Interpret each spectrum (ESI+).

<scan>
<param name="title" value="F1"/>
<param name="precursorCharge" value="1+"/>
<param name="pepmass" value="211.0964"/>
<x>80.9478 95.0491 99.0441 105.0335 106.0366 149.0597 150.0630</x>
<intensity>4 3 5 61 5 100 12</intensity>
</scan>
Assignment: [M+H]+ of C11H14O4; a weak lead is 2-(2-Hydroxyethoxy)ethyl benzoate, O=C(OCCOCCO)c1ccccc1 or something close to it. Likely class: Benzene and substituted derivatives. Estimated probability 0.52. tR 1.6 min.
Structure candidates for C11H14O4 [M+H]+, most likely first: 2-(2-Hydroxyethoxy)ethyl benzoate, O=C(OCCOCCO)c1ccccc1, p=0.44 | not listed, p=0.56
Peak formulas, by exact mass: 149.0597 = C9H9O2+ (C2H6O2 lost) | 105.0335 = C7H5O+ | 99.0441 = C5H7O2+

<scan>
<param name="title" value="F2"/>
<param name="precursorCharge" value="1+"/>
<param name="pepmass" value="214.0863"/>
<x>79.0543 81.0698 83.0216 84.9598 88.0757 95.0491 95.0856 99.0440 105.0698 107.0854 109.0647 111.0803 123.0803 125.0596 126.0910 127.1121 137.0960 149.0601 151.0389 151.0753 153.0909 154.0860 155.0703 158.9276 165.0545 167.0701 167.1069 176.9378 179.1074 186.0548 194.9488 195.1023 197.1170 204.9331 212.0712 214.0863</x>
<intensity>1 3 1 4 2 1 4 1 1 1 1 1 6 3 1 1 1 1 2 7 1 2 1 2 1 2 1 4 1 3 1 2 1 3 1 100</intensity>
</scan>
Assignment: Tentative composition C13H12NO2+. This ion alone may not settle the call. tR 1.6 min.

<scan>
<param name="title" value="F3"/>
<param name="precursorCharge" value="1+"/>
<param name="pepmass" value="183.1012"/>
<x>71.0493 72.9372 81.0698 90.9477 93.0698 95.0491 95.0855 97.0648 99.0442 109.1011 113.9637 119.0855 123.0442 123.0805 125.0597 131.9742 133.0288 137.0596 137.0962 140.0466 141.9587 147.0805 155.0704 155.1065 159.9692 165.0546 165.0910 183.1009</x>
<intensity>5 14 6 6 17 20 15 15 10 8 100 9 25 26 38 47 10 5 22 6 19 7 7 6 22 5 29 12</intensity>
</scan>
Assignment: Likely formula C10H14O3 ([M+H]+, ion C10H15O3+). Estimated probability 0.81. tR 1.7 min.
Peak formulas, by exact mass: 183.1009 = precursor | 165.0910 = C10H13O2+ (H2O lost) | 155.1065 = C9H15O2+ (CO lost) | 155.0704 = C8H11O3+ (C2H4 lost) | 147.0805 = C10H11O+ (2 H2O lost) | 137.0962 = C9H13O+ (CH2O2 lost) | 137.0596 = C8H9O2+ (C2H6O lost) | 125.0597 = C7H9O2+ (C3H6O lost) | 123.0805 = C8H11O+ (C2H4O2 lost) | 123.0442 = C7H7O2+ (C3H8O lost) | 119.0855 = C9H11+ (CH2O2 + H2O lost) | 109.1011 = C8H13+ (C2H2O3 lost) | 99.0442 = C5H7O2+ (C5H8O lost) | 97.0648 = C6H9O+ (C4H6O2 lost) | 95.0855 = C7H11+ (C3H4O3 lost) | 95.0491 = C6H7O+ (C4H8O2 lost) | 93.0698 = C7H9+ (C3H6O3 lost) | 81.0698 = C6H9+ | 71.0493 = C4H7O+

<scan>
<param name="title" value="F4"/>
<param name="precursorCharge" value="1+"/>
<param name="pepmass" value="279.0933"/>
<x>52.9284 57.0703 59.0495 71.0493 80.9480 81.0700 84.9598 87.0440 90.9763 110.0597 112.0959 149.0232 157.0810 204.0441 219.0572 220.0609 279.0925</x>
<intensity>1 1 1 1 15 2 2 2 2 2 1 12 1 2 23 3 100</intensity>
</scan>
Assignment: Ion formula C18H16OP+; adduct and structure open. tR 1.6 min.

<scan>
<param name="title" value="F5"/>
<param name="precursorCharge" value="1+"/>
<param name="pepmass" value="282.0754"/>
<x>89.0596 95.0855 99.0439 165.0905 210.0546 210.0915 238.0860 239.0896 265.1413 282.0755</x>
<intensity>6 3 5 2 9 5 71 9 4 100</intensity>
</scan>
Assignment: Tentative composition C16H12NO4+. Estimated probability 0.63. tR 1.6 min.
Peak formulas, by exact mass: 282.0755 = precursor | 238.0860 = C15H12NO2+ (CO2 lost) | 210.0915 = C14H12NO+ (C2O3 lost) | 210.0546 = C13H8NO2+ (C3H4O2 lost)

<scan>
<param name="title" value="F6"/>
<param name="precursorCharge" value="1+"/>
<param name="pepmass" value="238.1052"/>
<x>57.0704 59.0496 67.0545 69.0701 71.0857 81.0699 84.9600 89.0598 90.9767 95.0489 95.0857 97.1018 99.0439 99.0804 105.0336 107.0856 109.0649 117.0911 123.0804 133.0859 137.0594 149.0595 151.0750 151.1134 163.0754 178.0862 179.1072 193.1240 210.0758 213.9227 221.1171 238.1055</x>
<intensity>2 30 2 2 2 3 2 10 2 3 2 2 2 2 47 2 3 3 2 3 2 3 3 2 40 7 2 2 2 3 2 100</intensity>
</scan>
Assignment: Likely formula C12H15NO4 ([M+H]+, ion C12H16NO4+). Estimated probability 0.77. tR 1.7 min.
Peak formulas, by exact mass: 238.1055 = precursor | 178.0862 = C10H12NO2+ (C2H4O2 lost) | 163.0754 = C10H11O2+ (C2H5NO2 lost) | 151.0750 = C9H11O2+ (C3H5NO2 lost) | 149.0595 = C9H9O2+ (C3H7NO2 lost) | 137.0594 = C8H9O2+ | 133.0859 = C6H13O3+ | 117.0911 = C6H13O2+ | 109.0649 = C7H9O+ | 107.0856 = C8H11+ | 105.0336 = C7H5O+ | 99.0439 = C5H7O2+ | 95.0857 = C7H11+ | 95.0489 = C6H7O+ | 89.0598 = C4H9O2+ | 81.0699 = C6H9+ | 71.0857 = C5H11+ | 67.0545 = C5H7+ | 59.0496 = C3H7O+

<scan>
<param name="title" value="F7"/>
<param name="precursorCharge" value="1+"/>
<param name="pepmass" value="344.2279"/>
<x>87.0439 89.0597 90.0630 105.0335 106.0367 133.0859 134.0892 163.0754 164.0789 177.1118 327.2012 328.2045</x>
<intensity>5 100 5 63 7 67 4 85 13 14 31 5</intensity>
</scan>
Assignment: [M+NH4]+ of C14H30O8, probably heptaethylene glycol, OCCOCCOCCOCCOCCOCCOCCO. Likely class: Organooxygen compounds. Estimated probability 0.89. tR 1.7 min.
Structure candidates for C14H30O8 [M+NH4]+, most likely first: heptaethylene glycol, OCCOCCOCCOCCOCCOCCOCCO, p=0.89 | not listed, p=0.11
Peak formulas, by exact mass: 327.2012 = C14H31O8+ (NH3 lost) | 177.1118 = C8H17O4+ (piece *CCOCCOCCOCCO) | 163.0754 = C10H11O2+ | 133.0859 = C6H13O3+ (piece *CCOCCOCCO) | 105.0335 = C7H5O+ | 89.0597 = C4H9O2+ (piece *CCOCCO) | 87.0439 = C4H7O2+

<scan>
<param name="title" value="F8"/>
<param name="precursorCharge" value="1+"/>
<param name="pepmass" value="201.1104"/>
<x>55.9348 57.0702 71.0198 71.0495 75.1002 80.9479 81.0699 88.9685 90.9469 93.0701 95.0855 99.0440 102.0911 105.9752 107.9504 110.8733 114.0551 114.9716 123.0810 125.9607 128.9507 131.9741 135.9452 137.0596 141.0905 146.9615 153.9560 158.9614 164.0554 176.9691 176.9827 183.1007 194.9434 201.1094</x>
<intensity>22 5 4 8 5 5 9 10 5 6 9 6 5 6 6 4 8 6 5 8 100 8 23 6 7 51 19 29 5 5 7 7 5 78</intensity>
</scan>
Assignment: Fragments with one fitting formula: 95.0855 C7H11+, 93.0701 C7H9+, 81.0699 C6H9+. tR 1.6 min.

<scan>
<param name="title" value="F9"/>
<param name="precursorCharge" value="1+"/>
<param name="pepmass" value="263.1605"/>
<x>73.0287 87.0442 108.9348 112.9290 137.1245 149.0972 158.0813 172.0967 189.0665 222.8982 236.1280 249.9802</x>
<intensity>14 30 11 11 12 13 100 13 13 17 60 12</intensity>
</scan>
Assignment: Tentative composition C11H23N2O5+. A better scan would help confirm this. Estimated probability 0.76. tR 1.5 min.
Peak formulas, by exact mass: 172.0967 = C8H14NO3+ (C3H9NO2 lost) | 158.0813 = C7H12NO3+ | 87.0442 = C4H7O2+ | 73.0287 = C3H5O2+

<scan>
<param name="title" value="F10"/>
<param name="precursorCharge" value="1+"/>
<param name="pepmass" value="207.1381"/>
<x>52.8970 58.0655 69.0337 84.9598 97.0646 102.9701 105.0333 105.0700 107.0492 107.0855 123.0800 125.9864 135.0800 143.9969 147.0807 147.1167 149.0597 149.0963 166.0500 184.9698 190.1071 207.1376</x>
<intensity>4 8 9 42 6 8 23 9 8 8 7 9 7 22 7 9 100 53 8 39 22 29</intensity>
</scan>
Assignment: Likely formula C13H18O2 ([M+H]+, ion C13H19O2+). Estimated probability 0.82. tR 1.5 min.
Peak formulas, by exact mass: 207.1376 = precursor | 149.0963 = C10H13O+ (C3H6O lost) | 149.0597 = C9H9O2+ (C4H10 lost) | 147.1167 = C11H15+ (C2H4O2 lost) | 147.0807 = C10H11O+ (C3H8O lost) | 135.0800 = C9H11O+ (C4H8O lost) | 123.0800 = C8H11O+ (C5H8O lost) | 107.0855 = C8H11+ | 107.0492 = C7H7O+ | 105.0700 = C8H9+ | 105.0333 = C7H5O+ | 97.0646 = C6H9O+ | 69.0337 = C4H5O+

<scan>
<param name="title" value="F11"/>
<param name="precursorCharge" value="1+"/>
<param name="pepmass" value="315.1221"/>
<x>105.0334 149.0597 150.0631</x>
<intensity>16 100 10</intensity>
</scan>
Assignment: [M+H]+ of C18H18O5, probably Diethylene glycol dibenzoate, O=C(OCCOCCOC(=O)c1ccccc1)c1ccccc1. Estimated probability 0.84. tR 1.6 min.
Structure candidates for C18H18O5 [M+H]+, most likely first: Diethylene glycol dibenzoate, O=C(OCCOCCOC(=O)c1ccccc1)c1ccccc1, p=0.84 | not listed, p=0.16
Peak formulas, by exact mass: 149.0597 = C9H9O2+ (piece *CCOC(=O)c1ccccc1) | 105.0334 = C7H5O+ benzoyl

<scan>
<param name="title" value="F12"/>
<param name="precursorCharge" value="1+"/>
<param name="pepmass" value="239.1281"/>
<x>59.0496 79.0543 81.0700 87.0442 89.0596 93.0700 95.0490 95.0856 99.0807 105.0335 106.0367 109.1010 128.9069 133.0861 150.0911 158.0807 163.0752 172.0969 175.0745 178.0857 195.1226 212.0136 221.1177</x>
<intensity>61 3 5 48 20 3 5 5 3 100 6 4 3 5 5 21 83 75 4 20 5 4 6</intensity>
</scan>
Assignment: Likely formula C13H18O4 ([M+H]+, ion C13H19O4+). Likely class: Benzene and substituted derivatives. Estimated probability 0.85. tR 1.7 min.
Peak formulas, by exact mass: 221.1177 = C13H17O3+ (H2O lost) | 163.0752 = C10H11O2+ (C3H8O2 lost) | 133.0861 = C6H13O3+ | 105.0335 = C7H5O+ | 95.0856 = C7H11+ | 95.0490 = C6H7O+ | 89.0596 = C4H9O2+ | 87.0442 = C4H7O2+ | 81.0700 = C6H9+ | 59.0496 = C3H7O+

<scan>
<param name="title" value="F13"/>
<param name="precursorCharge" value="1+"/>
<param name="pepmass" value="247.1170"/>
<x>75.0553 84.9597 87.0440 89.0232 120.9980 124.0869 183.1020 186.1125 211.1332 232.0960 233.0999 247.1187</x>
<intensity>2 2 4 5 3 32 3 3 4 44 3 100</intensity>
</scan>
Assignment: Fragments with one fitting formula: 89.0232 C3H5O3+, 87.0440 C4H7O2+, 75.0553 C2H7N2O+. tR 1.7 min.

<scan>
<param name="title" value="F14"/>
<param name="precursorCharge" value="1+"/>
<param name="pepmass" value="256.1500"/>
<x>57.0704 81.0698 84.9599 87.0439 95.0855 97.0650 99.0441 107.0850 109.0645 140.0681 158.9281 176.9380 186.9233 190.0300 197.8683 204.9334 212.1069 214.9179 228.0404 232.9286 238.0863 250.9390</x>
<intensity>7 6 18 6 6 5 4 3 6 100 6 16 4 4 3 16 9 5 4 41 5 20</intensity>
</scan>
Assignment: Tentative composition C11H23NNaO4+. This ion alone may not settle the call. Much of the strong signal is not assigned to this ion. tR 1.7 min.

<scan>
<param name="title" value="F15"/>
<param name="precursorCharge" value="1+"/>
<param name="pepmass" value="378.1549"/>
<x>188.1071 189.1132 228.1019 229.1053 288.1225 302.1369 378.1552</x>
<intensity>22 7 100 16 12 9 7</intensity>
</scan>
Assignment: Ranked ion formulas (unconfirmed): C19H24NO7+, score 0.80. Under C19H24NO7+: assigned ions: 302.1369 C17H20NO4+, 288.1225 C16H18NO4+, 228.1019 C14H14NO2+, 188.1071 C12H14NO+. tR 1.6 min.

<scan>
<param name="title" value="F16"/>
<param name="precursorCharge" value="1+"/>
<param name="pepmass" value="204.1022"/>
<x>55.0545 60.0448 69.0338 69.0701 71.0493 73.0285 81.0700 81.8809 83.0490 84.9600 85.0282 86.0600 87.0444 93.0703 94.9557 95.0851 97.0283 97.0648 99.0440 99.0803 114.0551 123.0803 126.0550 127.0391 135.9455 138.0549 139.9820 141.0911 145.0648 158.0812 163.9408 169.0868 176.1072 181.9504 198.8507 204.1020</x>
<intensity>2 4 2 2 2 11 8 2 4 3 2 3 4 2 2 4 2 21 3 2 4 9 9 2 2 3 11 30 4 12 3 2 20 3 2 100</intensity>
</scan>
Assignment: Tentative composition C12H14NO2+. Estimated probability 0.78. tR 1.6 min.
Peak formulas, by exact mass: 204.1020 = precursor | 176.1072 = C11H14NO+ (CO lost) | 145.0648 = C10H9O+ (C2H5NO lost) | 138.0549 = C7H8NO2+ (C5H6 lost) | 126.0550 = C6H8NO2+ (C6H6 lost) | 123.0803 = C8H11O+ (C4H3NO lost) | 114.0551 = C5H8NO2+ (C7H6 lost) | 99.0803 = C6H11O+ | 99.0440 = C5H7O2+ | 97.0648 = C6H9O+ | 97.0283 = C5H5O2+ | 95.0851 = C7H11+ | 93.0703 = C7H9+ | 87.0444 = C4H7O2+ | 86.0600 = C4H8NO+ | 85.0282 = C4H5O2+ | 83.0490 = C5H7O+ | 81.0700 = C6H9+ | 73.0285 = C3H5O2+ | 71.0493 = C4H7O+ | 69.0701 = C5H9+ | 69.0338 = C4H5O+ | 60.0448 = C2H6NO+ | 55.0545 = C4H7+

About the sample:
Organism or sample type: Homo sapiens
Instrument: Q Exactive
Extract: ethanol-water (9:1)
Method: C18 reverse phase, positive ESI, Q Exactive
Run type: standard
